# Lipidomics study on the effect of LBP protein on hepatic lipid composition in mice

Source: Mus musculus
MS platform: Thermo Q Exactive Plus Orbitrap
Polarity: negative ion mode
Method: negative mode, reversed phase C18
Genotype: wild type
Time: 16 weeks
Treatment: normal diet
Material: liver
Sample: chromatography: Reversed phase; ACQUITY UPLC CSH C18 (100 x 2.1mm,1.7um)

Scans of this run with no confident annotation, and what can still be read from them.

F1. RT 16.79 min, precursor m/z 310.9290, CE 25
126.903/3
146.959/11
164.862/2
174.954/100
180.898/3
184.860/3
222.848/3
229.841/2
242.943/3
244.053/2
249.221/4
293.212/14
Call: Likely inorganic or metal-containing ion. The spectrum may be mixed.

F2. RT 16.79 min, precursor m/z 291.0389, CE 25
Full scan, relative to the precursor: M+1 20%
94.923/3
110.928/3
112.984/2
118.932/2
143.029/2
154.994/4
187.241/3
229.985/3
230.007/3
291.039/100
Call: Likely inorganic or metal-containing ion. This scan alone may not settle the call.

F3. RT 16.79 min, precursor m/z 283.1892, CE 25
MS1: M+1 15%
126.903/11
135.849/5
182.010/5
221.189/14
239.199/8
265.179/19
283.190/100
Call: Best ion formula, uncertain: C16H27O4-.

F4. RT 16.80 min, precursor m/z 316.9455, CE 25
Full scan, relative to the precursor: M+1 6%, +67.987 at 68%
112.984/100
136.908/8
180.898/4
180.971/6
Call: Likely inorganic or metal-containing ion.

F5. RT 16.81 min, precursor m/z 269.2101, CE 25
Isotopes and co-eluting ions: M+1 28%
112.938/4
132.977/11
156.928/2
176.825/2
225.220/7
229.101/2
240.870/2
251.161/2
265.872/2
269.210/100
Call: Composition C16H29O3-; not identified further. This scan alone may not settle the call.

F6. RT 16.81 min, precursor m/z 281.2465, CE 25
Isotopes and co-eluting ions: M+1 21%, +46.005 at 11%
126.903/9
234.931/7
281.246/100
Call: Best ion formula, uncertain: C18H33O2-. This scan alone may not settle the call.

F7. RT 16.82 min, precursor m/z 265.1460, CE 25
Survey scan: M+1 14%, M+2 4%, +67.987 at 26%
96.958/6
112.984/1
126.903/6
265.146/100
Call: Likely inorganic or metal-containing ion.

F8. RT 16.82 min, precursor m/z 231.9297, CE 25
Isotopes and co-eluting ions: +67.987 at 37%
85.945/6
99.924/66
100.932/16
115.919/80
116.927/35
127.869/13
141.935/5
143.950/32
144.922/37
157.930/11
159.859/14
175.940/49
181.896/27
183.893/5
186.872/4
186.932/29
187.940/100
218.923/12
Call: Likely inorganic or metal-containing ion.

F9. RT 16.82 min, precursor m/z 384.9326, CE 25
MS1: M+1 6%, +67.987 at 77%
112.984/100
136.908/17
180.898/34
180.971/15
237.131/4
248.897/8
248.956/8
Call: Likely inorganic or metal-containing ion.

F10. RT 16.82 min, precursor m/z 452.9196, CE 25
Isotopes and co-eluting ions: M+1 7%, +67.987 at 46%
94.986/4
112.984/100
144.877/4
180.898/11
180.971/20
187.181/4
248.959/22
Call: Likely inorganic or metal-containing ion.

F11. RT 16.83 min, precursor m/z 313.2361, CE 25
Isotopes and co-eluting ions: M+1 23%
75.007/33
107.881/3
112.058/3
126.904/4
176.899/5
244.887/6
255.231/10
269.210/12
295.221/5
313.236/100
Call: Best ion formula, uncertain: C18H33O4-.

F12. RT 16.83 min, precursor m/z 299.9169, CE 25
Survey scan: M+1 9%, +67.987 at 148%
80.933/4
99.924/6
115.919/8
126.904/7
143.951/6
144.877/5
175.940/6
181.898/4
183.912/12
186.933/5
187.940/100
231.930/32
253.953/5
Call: Likely inorganic or metal-containing ion.

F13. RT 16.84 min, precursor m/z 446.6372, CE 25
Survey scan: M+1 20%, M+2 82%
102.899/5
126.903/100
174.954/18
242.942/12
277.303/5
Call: Likely inorganic or metal-containing ion. This scan alone may not settle the call.

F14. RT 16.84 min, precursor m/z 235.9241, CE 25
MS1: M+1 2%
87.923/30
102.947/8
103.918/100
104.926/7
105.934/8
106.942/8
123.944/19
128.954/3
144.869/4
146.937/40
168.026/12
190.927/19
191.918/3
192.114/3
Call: Likely inorganic or metal-containing ion.

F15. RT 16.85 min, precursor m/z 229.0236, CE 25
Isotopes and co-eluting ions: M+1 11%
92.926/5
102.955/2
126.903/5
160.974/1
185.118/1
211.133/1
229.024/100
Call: Likely inorganic or metal-containing ion.

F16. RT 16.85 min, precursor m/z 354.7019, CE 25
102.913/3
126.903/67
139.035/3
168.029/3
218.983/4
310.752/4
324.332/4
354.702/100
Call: Likely inorganic or metal-containing ion. This scan alone may not settle the call.

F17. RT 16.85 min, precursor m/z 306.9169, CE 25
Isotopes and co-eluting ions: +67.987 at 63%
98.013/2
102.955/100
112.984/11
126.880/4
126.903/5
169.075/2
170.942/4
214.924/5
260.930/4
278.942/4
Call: Likely inorganic or metal-containing ion.

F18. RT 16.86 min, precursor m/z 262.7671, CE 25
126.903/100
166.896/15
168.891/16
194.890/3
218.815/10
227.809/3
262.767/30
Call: Likely inorganic or metal-containing ion. The spectrum may be mixed.

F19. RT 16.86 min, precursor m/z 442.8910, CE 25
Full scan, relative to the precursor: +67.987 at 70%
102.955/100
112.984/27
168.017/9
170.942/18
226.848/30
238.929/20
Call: Likely inorganic or metal-containing ion.

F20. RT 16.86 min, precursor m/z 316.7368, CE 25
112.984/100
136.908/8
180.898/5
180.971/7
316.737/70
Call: Likely inorganic or metal-containing ion. The spectrum may be mixed.

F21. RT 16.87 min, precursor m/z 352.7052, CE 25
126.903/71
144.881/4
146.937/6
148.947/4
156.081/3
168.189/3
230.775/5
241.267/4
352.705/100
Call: Likely inorganic or metal-containing ion. This scan alone may not settle the call.

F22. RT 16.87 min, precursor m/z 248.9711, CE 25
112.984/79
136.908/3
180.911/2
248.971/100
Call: Likely inorganic or metal-containing ion. The spectrum may be mixed.

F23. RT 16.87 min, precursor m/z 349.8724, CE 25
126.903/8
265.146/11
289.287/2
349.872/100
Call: Likely inorganic or metal-containing ion. This scan alone may not settle the call.

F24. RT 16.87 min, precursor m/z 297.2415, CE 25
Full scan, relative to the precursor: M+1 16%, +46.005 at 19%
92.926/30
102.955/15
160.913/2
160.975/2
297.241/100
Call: Best ion formula, uncertain: C18H33O3-. This scan alone may not settle the call.

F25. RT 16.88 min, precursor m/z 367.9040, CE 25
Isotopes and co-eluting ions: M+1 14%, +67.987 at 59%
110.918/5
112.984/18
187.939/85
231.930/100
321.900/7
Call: Likely inorganic or metal-containing ion.
